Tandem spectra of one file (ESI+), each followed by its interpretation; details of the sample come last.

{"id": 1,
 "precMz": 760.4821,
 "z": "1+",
 "peaks": [[97.1015, 328, "C7H13+"], [107.0857, 167, "C8H11+"], [109.1014, 159, "C8H13+"], [125.0961, 551], [189.1118, 495, "C9H17O4+"], [227.1273, 1000, "C12H19O4+"], [293.2103, 174, "C18H29O3+"], [397.2214, 193, "C21H33O7+"], [399.2372, 145, "C21H35O7+"], [415.2323, 265, "C21H35O8+"]]}
Annotation: Likely formula C39H66O13 ([M+NH4]+, ion C39H70NO13+). Estimated probability 0.87. Elutes at 5.2 min.

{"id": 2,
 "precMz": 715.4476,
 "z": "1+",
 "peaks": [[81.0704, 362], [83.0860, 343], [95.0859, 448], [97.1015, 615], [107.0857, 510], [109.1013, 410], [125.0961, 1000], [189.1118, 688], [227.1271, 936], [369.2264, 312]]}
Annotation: Small ions: 109.1013 C8H13+, 107.0857 C8H11+, 97.1015 C7H13+, 95.0859 C7H11+, 83.0860 C6H11+, 81.0704 C6H9+. Candidate ion formulas, none certain: C34H67O15+ (score 0.31, explains 96%). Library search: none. Elutes at 5.2 min.

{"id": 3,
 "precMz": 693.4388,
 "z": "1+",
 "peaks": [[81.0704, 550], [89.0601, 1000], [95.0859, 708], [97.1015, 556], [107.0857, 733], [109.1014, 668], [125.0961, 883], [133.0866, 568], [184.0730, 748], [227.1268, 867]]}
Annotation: Small ions: 109.1014 C8H13+, 107.0857 C8H11+, 97.1015 C7H13+, 95.0859 C7H11+, 89.0601 C4H9O2+, 81.0704 C6H9+. Possible markers: 89.0601 (polyethylene glycol unit). Formula: undetermined. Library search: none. Elutes at 5.2 min.

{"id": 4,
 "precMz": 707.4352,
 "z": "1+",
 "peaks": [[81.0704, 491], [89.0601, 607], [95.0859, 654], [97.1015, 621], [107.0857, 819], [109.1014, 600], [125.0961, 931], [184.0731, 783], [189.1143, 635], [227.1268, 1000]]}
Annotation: Candidate ion formulas, none certain: C39H63O11+ (score 0.75, explains 95%). The first would be C39H62O11 as [M+H]+. If C39H63O11+: fragments: 227.1268 C12H19O4+, 109.1014 C8H13+, 107.0857 C8H11+, 97.1015 C7H13+, 95.0859 C7H11+, 81.0704 C6H9+. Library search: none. Elutes at 5.2 min.

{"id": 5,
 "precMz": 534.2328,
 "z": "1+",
 "peaks": [[105.0337, 132, "C7H5O+"], [113.0599, 43, "C6H9O2+"], [149.0595, 1000, "C9H9O2+"], [150.0629, 110], [193.0857, 191, "C11H13O3+"], [307.1171, 37], [351.1431, 31]]}
Annotation: Ion formula probably C27H36NO10+. Estimated probability 0.52. Elutes at 5.2 min.
Ranked candidates for C27H32O10 [M+NH4]+: O=C(CCCC(=O)OCCOCCOC(=O)c1ccccc1)OCCOCCOC(=O)c1ccccc1 (in silico), p=14%; none of these, p=86%

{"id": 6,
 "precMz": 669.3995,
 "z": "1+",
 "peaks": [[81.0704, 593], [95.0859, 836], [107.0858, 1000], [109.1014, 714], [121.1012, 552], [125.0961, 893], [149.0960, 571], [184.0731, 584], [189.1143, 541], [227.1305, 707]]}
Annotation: Small ions: 109.1014 C8H13+, 107.0858 C8H11+, 95.0859 C7H11+, 81.0704 C6H9+. Formula: undetermined. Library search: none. Elutes at 5.2 min.

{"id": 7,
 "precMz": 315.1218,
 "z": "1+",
 "peaks": [[105.0337, 186, "C7H5O+"], [149.0595, 1000, "C9H9O2+"], [150.0629, 113]]}
Annotation: Likely Diethylene glycol dibenzoate, O=C(OCCOCCOC(=O)c1ccccc1)c1ccccc1 or a close isomer (C18H18O5, [M+H]+). Estimated probability 0.89. Elutes at 5.2 min.
Ranked candidates for C18H18O5 [M+H]+: Diethylene glycol dibenzoate, O=C(OCCOCCOC(=O)c1ccccc1)c1ccccc1, p=42%; none of these, p=58%

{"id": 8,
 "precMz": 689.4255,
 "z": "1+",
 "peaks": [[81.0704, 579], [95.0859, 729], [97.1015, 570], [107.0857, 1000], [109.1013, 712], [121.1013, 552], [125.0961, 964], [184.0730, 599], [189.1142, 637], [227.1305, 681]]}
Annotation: Small ions: 109.1013 C8H13+, 107.0857 C8H11+, 97.1015 C7H13+, 95.0859 C7H11+, 81.0704 C6H9+. Formula: undetermined. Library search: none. Elutes at 5.3 min.

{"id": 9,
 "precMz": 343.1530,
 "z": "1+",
 "peaks": [[105.0337, 733, "C7H5O+"], [106.0370, 64], [163.0751, 1000, "C10H11O2+"], [164.0784, 132]]}
Annotation: Likely Di(propylene glycol) dibenzoate, CC(COCC(C)OC(=O)c1ccccc1)OC(=O)c1ccccc1 or a close isomer (C20H22O5, [M+H]+). Class: Benzene and substituted derivatives. Estimated probability 0.84. Elutes at 5.3 min.
Ranked candidates for C20H22O5 [M+H]+: Di(propylene glycol) dibenzoate, CC(COCC(C)OC(=O)c1ccccc1)OC(=O)c1ccccc1, p=31%; 2-(2-benzoyloxypropoxy)propyl benzoate, CC(COC(=O)c1ccccc1)OCC(C)OC(=O)c1ccccc1, p=11%; 3-(3-benzoyloxypropoxy)propyl benzoate, O=C(OCCCOCCCOC(=O)c1ccccc1)c1ccccc1, p=10%; 2-(1-benzoyloxypropan-2-yloxy)propyl benzoate, CC(COC(=O)c1ccccc1)OC(C)COC(=O)c1ccccc1, p=9%; none of these, p=39%

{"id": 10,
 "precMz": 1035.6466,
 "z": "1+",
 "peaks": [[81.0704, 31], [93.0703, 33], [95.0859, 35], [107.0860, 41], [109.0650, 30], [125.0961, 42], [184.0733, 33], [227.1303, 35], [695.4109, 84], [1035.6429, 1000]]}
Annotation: Small ions: 109.0650 C7H9O+, 107.0860 C8H11+, 95.0859 C7H11+, 93.0703 C7H9+, 81.0704 C6H9+. Formula: undetermined. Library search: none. Elutes at 5.4 min.

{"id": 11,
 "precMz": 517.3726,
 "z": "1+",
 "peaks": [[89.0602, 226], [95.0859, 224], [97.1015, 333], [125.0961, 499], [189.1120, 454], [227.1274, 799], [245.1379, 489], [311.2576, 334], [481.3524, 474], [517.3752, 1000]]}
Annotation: Precursor loses 2 H2O to 481.3524. Candidate ion formulas, none certain: C28H53O8+ (score 0.82, explains 92%). The first would be C28H52O8 as [M+H]+. If C28H53O8+: peaks explained: 481.3524 C28H49O6+, 311.2576 C19H35O3+, 245.1379 C12H21O5+, 227.1274 C12H19O4+, 189.1120 C9H17O4+, 97.1015 C7H13+, 95.0859 C7H11+. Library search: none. Elutes at 5.4 min.

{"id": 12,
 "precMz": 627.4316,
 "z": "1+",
 "peaks": [[81.0704, 731, "C6H9+"], [89.0602, 749, "C4H9O2+"], [93.0703, 567, "C7H9+"], [95.0859, 891, "C7H11+"], [97.1016, 530, "C7H13+"], [107.0858, 854, "C8H11+"], [109.1014, 1000, "C8H13+"], [121.1013, 549], [125.0961, 641], [137.1323, 515, "C10H17+"]]}
Annotation: Ion formula probably C31H63O12+. This ion alone may not settle the call. Estimated probability 0.67. Elutes at 5.4 min.

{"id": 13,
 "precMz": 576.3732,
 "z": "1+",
 "peaks": [[97.1015, 361, "C7H13+"], [125.0961, 614], [127.1117, 162, "C8H15O+"], [189.1119, 626, "C9H17O4+"], [227.1274, 1000, "C12H19O4+"], [371.2422, 631, "C20H35O6+"], [372.2455, 175], [397.2215, 399], [415.2320, 297, "C21H35O8+"], [541.3361, 289, "C29H49O9+"]]}
Annotation: Ion formula probably C29H54NO10+. Elutes at 5.4 min.

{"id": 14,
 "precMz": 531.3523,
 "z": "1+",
 "peaks": [[97.1015, 677, "C7H13+"], [125.0961, 1000], [127.1117, 360, "C8H15O+"], [189.1119, 881, "C9H17O4+"], [227.1274, 812, "C12H19O4+"], [245.1378, 377, "C12H21O5+"], [343.2475, 360, "C19H35O5+"], [369.2265, 334, "C20H33O6+"], [371.2425, 449, "C20H35O6+"], [387.2372, 345, "C20H35O7+"]]}
Annotation: Ion formula probably C28H51O9+. Elutes at 5.4 min.

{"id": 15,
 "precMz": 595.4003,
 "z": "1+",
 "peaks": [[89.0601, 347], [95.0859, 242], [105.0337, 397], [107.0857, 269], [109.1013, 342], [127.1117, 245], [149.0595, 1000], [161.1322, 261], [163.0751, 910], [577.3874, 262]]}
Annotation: Small ions: 161.1322 C12H17+, 127.1117 C8H15O+, 109.1013 C8H13+, 107.0857 C8H11+, 95.0859 C7H11+, 89.0601 C4H9O2+. Possible markers: 89.0601 (polyethylene glycol unit). Formula: undetermined. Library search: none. Elutes at 5.4 min.

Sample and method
Source given for the study: drinking fountain
MS platform: Q Exactive
Preparation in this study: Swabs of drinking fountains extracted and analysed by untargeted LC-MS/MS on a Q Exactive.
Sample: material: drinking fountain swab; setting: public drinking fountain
Project: Wide MS Course Human Habitat Group 5
Tags: Metabolomics, Meta-metabolimcs
